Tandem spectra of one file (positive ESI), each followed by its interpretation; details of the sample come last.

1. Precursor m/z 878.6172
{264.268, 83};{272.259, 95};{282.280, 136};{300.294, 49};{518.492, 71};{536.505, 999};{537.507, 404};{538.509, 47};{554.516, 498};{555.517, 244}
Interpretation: Tentatively the lipid Hex2Cer 34:1;O3 (C46H87NO14, [M+H]+). tR 9.7 min.
Annotated peaks: 272.259: C16H34NO2+ | 282.280: C18H36NO+ | 536.505: C34H66NO3+ | 554.516: C34H68NO4+

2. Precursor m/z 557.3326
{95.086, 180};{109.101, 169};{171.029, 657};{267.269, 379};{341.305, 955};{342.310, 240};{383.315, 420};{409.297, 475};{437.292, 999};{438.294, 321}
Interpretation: C29H49O10+; most likely C29H48O10 as [M+H]+. No structure assigned. tR 9.1 min.
Candidates for C29H50O11 [M+H-H2O]+, with the chance of each: 0.08 CCCCCCCCCCCCCCCCCC(=O)OCC(O)COC(=O)C(OC(C)=O)C(OC(C)=O)C(=O)O | 0.04 CCCCCCCCCCCCCCCCCC(=O)OCC(CO)OC(=O)C(OC(C)=O)C(OC(C)=O)C(=O)O | 0.88 other
Annotated peaks: 95.086: C7H11+ | 109.101: C8H13+ | 171.029: C7H7O5+ | 267.269: C18H35O+ | 341.305: C21H41O3+ | 383.315: C23H43O4+ | 409.297: C24H41O5+ | 437.292: C25H41O6+

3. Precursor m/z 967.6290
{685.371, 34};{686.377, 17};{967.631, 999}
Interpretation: Probably PI 44:6, C53H91O13P, as [M+H]+. This scan alone may not settle the call. tR 11.1 min.
Annotated peaks: 685.371: C35H58O11P+ | 967.631: precursor

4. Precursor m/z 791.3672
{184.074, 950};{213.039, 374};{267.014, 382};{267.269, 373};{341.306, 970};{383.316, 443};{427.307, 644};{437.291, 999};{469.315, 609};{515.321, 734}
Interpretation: Unassigned. tR 9.0 min.

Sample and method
Source given for the study: food metagenome
Instrument: maXis
Study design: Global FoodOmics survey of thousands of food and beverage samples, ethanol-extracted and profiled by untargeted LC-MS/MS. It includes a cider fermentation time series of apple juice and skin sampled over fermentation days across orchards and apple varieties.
Extract: ethanol-water
Method: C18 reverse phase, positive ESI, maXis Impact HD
Material: food
Project: GFOP - Food - Plate1-26;28
Tags: Food, Global FoodOmics, GFOP, Beverage
